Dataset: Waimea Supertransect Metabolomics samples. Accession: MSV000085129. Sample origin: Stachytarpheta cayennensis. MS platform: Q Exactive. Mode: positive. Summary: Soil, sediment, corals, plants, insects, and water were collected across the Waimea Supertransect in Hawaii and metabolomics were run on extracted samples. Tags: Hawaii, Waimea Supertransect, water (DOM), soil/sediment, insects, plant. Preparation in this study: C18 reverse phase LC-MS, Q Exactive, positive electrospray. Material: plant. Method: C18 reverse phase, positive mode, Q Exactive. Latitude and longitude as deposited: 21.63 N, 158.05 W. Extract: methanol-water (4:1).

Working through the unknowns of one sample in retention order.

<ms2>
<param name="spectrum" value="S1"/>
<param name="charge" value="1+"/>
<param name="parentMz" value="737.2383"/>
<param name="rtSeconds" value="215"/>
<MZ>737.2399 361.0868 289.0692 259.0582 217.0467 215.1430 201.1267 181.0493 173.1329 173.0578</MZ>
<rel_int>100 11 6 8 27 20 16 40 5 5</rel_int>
<ion>"precursor" "C25H13O3+" "C13H14NaO6+" "C12H12NaO5+" "C10H10NaO4+" "C15H19O+" "C14H17O+" "C9H9O4+" "C13H17+" "C9H10NaO2+"</ion>
</ms2>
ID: Best ion formula, uncertain: C36H42NaO15+. This scan alone may not settle the call. Confidence 0.70.

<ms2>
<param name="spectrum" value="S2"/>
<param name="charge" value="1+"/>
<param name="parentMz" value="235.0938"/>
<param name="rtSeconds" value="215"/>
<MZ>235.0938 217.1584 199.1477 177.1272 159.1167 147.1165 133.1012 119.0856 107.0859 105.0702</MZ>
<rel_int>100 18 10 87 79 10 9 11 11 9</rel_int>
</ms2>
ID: C11H16NaO4+; most likely C11H16O4 as [M+Na]+. No structure assigned. Much of the strong signal is not assigned to this ion.

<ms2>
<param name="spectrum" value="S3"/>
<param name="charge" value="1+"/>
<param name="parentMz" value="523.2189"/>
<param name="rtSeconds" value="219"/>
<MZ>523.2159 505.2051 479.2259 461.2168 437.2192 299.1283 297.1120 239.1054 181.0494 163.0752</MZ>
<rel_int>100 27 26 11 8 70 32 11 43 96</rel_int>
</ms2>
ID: Ranked ion formulas (unconfirmed): C27H31N4O7+ 0.19. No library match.

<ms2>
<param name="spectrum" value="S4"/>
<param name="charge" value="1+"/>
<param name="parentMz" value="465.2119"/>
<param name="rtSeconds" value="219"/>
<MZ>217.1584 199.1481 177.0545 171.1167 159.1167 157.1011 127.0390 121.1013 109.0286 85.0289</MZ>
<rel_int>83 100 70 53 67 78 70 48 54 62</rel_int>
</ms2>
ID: Ranked ion formulas (unconfirmed): C24H33O9+ 0.89. The first would be C24H32O9 as [M+H]+. Under C24H33O9+: fragments: 217.1584 C15H21O+, 199.1481 C15H19+, 177.0545 C10H9O3+, 171.1167 C13H15+, 159.1167 C12H15+, 157.1011 C12H13+, 127.0390 C6H7O3+, 121.1013 C9H13+, 109.0286 C6H5O2+, 85.0289 C4H5O2+. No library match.

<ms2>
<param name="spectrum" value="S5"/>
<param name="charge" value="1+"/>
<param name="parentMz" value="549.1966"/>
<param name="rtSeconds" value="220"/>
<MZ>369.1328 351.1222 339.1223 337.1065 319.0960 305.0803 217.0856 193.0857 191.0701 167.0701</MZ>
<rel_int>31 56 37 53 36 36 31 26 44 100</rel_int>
<ion>"C21H21O6+ loss of C6H12O6" "C21H19O5+ loss of C6H14O7" "C20H19O5+" "C20H17O5+" "" "" "C13H13O3+" "C11H13O3+" "C11H11O3+" "C9H11O3+"</ion>
</ms2>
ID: [M+H]+ of C27H32O12; a weak lead is COc1cc(C2Oc3c(OC)cc(C=CC=O)cc3C2COC2OC(CO)C(O)C(O)C2O)cc(OC)c1O or something close to it. Confidence 0.51.
Chance of each structure for C27H32O12 [M+H]+: 0.29 COc1cc(C2Oc3c(OC)cc(C=CC=O)cc3C2COC2OC(CO)C(O)C(O)C2O)cc(OC)c1O; 0.71 none of these

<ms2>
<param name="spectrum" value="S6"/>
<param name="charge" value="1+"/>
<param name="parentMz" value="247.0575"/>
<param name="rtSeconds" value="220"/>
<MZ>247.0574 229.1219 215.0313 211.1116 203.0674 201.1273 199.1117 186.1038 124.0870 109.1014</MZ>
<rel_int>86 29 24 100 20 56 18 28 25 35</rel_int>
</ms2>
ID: Best ion formula, uncertain: C11H12NaO5+. This scan alone may not settle the call. Much of the strong signal is not assigned to this ion.

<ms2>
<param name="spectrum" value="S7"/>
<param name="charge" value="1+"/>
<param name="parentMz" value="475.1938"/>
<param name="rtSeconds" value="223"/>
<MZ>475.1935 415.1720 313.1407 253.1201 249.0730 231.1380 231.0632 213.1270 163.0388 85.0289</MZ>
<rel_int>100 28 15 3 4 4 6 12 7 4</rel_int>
<ion>"precursor" "C21H28NaO7+ loss of C2H4O2" "C17H22NaO4+ loss of C6H10O5" "C15H18NaO2+" "C11H14NaO5+" "C15H19O2+" "C11H12NaO4+" "C15H17O+" "C9H7O3+" "C4H5O2+"</ion>
</ms2>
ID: C23H32NaO9+; most likely C23H32O9 as [M+Na]+. No structure assigned. Confidence 0.81.

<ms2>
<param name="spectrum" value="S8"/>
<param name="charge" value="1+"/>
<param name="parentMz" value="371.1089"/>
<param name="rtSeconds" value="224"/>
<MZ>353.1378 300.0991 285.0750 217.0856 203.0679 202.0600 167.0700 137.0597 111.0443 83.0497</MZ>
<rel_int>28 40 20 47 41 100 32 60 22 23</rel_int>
<ion>"" "C17H16O5+•" "" "C13H13O3+ loss of C5H7NaO4" "C10H12NaO3+ loss of C8H8O4" "C10H11NaO3+•" "C9H11O3+" "C8H9O2+" "C6H7O2+" "C5H7O+"</ion>
</ms2>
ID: Best ion formula, uncertain: C18H20NaO7+. Confidence 0.72.

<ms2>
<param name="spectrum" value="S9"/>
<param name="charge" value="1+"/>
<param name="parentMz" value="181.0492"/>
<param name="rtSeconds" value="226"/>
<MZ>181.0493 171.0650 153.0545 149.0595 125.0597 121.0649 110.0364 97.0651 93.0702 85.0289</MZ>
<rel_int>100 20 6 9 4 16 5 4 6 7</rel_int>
<ion>"precursor" "" "C8H9O3+ loss of CO" "" "C7H9O2+ loss of C2O2" "" "C6H6O2+•" "C6H9O+ loss of C3O3" "C7H9+ loss of C2O4" "C4H5O2+ loss of C5H4O2"</ion>
</ms2>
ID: Composition C9H9O4+; not identified further. Confidence 1.00.

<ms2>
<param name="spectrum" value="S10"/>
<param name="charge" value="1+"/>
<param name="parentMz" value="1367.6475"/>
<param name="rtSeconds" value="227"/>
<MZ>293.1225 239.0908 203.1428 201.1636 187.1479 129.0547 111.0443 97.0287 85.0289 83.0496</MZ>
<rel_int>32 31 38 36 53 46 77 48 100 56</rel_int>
<ion>"C12H21O8+" "C12H15O5+" "C14H19O+" "C15H21+" "C14H19+" "C6H9O3+" "C6H7O2+" "C5H5O2+" "C4H5O2+" "C5H7O+"</ion>
</ms2>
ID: Best ion formula, uncertain: C64H103O31+. Confidence 0.86.

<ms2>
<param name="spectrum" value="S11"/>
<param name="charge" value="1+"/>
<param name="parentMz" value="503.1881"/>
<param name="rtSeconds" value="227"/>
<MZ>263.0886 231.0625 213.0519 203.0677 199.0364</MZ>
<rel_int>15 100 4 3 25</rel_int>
<ion>"C12H16NaO5+" "C11H12NaO4+" "C11H10NaO3+" "" "C10H8NaO3+"</ion>
</ms2>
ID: Best ion formula, uncertain: C24H32NaO10+. Confidence 0.80.

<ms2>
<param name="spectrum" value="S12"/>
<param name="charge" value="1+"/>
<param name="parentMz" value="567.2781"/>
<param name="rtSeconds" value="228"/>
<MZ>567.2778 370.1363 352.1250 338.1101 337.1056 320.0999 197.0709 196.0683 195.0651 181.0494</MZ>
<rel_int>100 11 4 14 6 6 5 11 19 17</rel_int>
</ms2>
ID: Composition C27H44NaO11+; not identified further. Another ion of the same compound would help confirm this.

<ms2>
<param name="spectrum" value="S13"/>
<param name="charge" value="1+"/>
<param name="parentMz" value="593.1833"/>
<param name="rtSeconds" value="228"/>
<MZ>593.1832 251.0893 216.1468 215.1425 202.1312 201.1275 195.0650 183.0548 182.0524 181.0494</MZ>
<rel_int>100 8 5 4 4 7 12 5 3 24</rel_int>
<ion>"precursor" "C11H16NaO5+" "" "C15H19O+" "" "C14H17O+" "C10H11O4+" "" "" "C9H9O4+"</ion>
</ms2>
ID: Best ion formula, uncertain: C26H34NaO14+. Another ion of the same compound would help confirm this. Confidence 0.68.

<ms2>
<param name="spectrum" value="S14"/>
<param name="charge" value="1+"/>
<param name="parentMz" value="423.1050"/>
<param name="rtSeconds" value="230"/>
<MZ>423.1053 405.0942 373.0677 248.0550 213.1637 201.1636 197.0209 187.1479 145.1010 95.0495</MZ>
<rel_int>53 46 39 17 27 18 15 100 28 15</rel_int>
<ion>"precursor" "C21H18NaO7+ loss of H2O" "" "" "" "" "C10H6NaO3+" "" "C11H13+" "C6H7O+"</ion>
</ms2>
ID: C21H20NaO8+; most likely C21H20O8 as [M+Na]+. No structure assigned. This scan alone may not settle the call. Confidence 0.90.

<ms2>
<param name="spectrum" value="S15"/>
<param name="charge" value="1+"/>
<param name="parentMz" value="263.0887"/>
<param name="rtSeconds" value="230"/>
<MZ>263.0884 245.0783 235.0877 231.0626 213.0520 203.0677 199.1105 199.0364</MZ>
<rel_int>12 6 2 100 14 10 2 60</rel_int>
<ion>"precursor" "C12H14NaO4+ loss of H2O" "" "C11H12NaO4+ loss of CH4O" "" "C10H12NaO3+ loss of C2H4O2" "" ""</ion>
</ms2>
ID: C12H16NaO5+; most likely C12H16O5 as [M+Na]+. No structure assigned. This scan alone may not settle the call. Confidence 0.90.

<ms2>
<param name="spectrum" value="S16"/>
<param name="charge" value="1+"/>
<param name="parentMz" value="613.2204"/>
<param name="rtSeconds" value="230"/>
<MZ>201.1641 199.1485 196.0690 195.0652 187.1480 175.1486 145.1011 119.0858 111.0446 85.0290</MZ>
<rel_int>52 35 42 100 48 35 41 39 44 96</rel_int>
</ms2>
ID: By mass alone: 145.1011 C11H13+, 119.0858 C9H11+, 111.0446 C6H7O2+, 85.0290 C4H5O2+. Ranked ion formulas (unconfirmed): C31H37N2O9S+ 0.12; C39H33O7+ 0.08. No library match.

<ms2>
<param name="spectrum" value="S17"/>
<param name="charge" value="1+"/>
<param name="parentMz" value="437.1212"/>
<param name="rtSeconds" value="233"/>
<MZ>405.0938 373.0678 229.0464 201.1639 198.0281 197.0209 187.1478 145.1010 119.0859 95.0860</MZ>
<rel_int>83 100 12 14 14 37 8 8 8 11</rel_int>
<ion>"C21H18NaO7+ loss of CH4O" "" "" "" "C10H7NaO3+•" "C10H6NaO3+" "C14H19+" "C11H13+" "C9H11+" "C7H11+"</ion>
</ms2>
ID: C22H22NaO8+; most likely C22H22O8 as [M+Na]+. No structure assigned. Confidence 0.88.

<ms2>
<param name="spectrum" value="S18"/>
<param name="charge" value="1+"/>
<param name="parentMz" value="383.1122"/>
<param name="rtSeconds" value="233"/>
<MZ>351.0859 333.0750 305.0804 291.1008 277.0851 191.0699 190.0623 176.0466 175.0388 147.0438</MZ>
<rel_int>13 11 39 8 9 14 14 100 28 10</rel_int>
<ion>"C20H15O6+ loss of CH4O" "" "C19H13O4+ loss of C2H6O3" "" "" "C11H11O3+ loss of C10H8O4" "C11H10O3+•" "C10H8O3+•" "C10H7O3+" "C9H7O2+"</ion>
</ms2>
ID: C21H19O7+; most likely C21H18O7 as [M+H]+. No structure assigned. Confidence 0.73.

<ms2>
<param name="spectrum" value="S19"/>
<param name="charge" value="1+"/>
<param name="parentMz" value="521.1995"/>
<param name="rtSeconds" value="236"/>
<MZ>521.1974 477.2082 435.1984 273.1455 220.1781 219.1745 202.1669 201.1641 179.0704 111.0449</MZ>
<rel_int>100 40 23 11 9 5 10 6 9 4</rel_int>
<ion>"precursor" "" "C21H32NaO8+ loss of C3H2O3" "C15H22NaO3+" "" "C15H23O+" "" "C15H21+" "C10H11O3+" "C6H7O2+"</ion>
</ms2>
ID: C24H34NaO11+; most likely C24H34O11 as [M+Na]+. No structure assigned. This scan alone may not settle the call. Confidence 0.88.

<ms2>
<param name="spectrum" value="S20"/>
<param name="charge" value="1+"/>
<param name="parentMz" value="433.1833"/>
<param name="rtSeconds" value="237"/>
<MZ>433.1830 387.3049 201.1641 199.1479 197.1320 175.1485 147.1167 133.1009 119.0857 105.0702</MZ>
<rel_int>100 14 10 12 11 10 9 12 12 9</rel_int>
<ion>"precursor" "" "C15H21+" "C15H19+" "C15H17+" "C13H19+" "C11H15+" "C10H13+" "C9H11+" "C8H9+"</ion>
</ms2>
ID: Best ion formula, uncertain: C21H30NaO8+. May be an in-source fragment. Confidence 0.61.

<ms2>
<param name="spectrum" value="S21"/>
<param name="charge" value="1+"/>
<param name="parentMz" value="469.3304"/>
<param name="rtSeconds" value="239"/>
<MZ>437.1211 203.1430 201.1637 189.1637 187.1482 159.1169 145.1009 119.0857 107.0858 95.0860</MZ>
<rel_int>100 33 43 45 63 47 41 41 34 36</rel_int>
<ion>"" "C14H19O+" "C15H21+" "C14H21+" "C14H19+" "C12H15+" "C11H13+" "C9H11+" "C8H11+" "C7H11+"</ion>
</ms2>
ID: Composition C30H45O4+; not identified further. Confidence 1.00.

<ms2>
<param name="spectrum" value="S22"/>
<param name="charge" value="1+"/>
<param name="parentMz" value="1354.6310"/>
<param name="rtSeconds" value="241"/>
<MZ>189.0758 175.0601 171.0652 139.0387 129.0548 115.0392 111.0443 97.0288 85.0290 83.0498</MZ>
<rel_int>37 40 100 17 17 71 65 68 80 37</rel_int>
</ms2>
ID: By mass alone: 171.0652 C8H11O4+, 139.0387 C7H7O3+, 129.0548 C6H9O3+, 115.0392 C5H7O3+, 111.0443 C6H7O2+, 97.0288 C5H5O2+, 85.0290 C4H5O2+. No formula scored well. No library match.

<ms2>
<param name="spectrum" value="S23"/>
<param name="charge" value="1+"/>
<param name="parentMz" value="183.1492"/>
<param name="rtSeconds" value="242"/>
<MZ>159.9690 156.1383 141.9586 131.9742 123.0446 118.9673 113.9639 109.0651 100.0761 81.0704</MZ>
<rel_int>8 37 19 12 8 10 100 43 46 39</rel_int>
<ion>"" "C9H18NO+ loss of HCN" "" "" "" "" "" "C7H9O+ loss of C3H10N2" "C5H10NO+ loss of C5H9N" "C6H9+ loss of C4H10N2O"</ion>
</ms2>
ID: C10H19N2O+; most likely C10H18N2O as [M+H]+. No structure assigned. Confidence 0.77.

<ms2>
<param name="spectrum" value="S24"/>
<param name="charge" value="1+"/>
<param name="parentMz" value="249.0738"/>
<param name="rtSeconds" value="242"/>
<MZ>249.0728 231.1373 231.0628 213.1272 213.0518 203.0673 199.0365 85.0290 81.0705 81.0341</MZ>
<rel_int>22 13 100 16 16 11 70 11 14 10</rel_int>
<ion>"precursor" "" "C11H12NaO4+ loss of H2O" "" "" "C10H12NaO3+ loss of CH2O2" "" "C4H5O2+ loss of C7H9NaO3" "C6H9+ loss of C5H5NaO5" "C5H5O+ loss of C6H9NaO4"</ion>
</ms2>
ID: [M+Na]+ of C11H14O5; best candidate, uncertain: Genipin, COC(=O)C1=COC(O)C2C(CO)=CCC12. Confidence 0.53.
Chance of each structure for C11H14O5 [M+Na]+: 0.53 Genipin, COC(=O)C1=COC(O)C2C(CO)=CCC12; 0.07 COC(=O)C1=C2CCC(C)=C2C(O)OC1O; 0.40 none of these

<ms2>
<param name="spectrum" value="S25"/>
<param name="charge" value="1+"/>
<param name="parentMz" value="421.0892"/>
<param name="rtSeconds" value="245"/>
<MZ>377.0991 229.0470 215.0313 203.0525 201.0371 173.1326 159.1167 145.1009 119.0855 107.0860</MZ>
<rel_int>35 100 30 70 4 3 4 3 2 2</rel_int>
<ion>"C20H18NaO6+ loss of CO2" "C11H10NaO4+ loss of C10H8O4" "C10H8NaO4+" "" "C6H10NaO6+" "" "" "" "" ""</ion>
</ms2>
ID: C21H18NaO8+; most likely C21H18O8 as [M+Na]+. No structure assigned. Another ion of the same compound would help confirm this. Confidence 0.80.

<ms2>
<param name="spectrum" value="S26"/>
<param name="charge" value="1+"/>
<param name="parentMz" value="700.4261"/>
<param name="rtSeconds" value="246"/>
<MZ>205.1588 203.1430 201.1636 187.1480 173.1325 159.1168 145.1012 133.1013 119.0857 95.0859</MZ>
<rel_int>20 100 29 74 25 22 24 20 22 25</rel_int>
<ion>"C14H21O+" "C14H19O+" "C15H21+" "C14H19+" "C13H17+" "C12H15+" "C11H13+" "C10H13+" "C9H11+" "C7H11+"</ion>
</ms2>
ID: Likely CC1(C)CCC2(C(=O)OC3OC(CO)C(O)C(O)C3O)CCC3(C)C(=CCC4C5(C)CC(O)C(O)C(CO)(CO)C5CCC43C)C2C1O or a close isomer (C36H58O12, [M+NH4]+). Confidence 0.71.

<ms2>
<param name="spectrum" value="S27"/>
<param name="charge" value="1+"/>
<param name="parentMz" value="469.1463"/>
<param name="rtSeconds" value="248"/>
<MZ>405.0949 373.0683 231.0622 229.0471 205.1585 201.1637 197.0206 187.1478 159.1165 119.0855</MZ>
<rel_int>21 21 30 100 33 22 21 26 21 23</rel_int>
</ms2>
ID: By mass alone: 119.0855 C9H11+. No formula scored well. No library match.

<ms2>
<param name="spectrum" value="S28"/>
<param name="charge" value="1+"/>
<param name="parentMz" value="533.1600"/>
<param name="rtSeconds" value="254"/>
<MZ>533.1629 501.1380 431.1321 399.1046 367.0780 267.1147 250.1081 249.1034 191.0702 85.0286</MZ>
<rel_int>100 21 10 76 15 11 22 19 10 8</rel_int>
<ion>"precursor" "C23H26NaO11+ loss of CH4O" "C20H24NaO9+ loss of C4H6O3" "C19H20NaO8+ loss of C5H10O4" "" "" "" "" "C11H11O3+" "C4H5O2+"</ion>
</ms2>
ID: Best ion formula, uncertain: C24H30NaO12+. Confidence 0.79.

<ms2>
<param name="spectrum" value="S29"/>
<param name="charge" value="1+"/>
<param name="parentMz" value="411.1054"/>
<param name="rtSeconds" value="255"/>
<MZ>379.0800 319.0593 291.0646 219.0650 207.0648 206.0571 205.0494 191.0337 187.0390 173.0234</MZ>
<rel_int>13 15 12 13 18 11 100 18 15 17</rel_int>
<ion>"" "" "C18H11O4+ loss of C4H8O4" "C12H11O4+ loss of C10H8O4" "C11H11O4+" "C11H10O4+•" "C11H9O4+" "C10H7O4+" "C11H7O3+" ""</ion>
</ms2>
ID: Best ion formula, uncertain: C22H19O8+. Confidence 0.52.

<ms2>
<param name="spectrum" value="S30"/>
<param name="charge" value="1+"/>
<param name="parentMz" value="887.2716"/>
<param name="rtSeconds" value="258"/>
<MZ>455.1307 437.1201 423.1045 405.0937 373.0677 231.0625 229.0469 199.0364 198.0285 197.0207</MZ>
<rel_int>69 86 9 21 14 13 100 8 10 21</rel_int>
<ion>"C22H24NaO9+" "C22H22NaO8+" "C21H20NaO8+" "C21H18NaO7+" "C20H14NaO6+" "C11H12NaO4+" "C11H10NaO4+" "C10H8NaO3+" "" "C10H6NaO3+"</ion>
</ms2>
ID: Best ion formula, uncertain: C44H48NaO18+. Confidence 0.70.
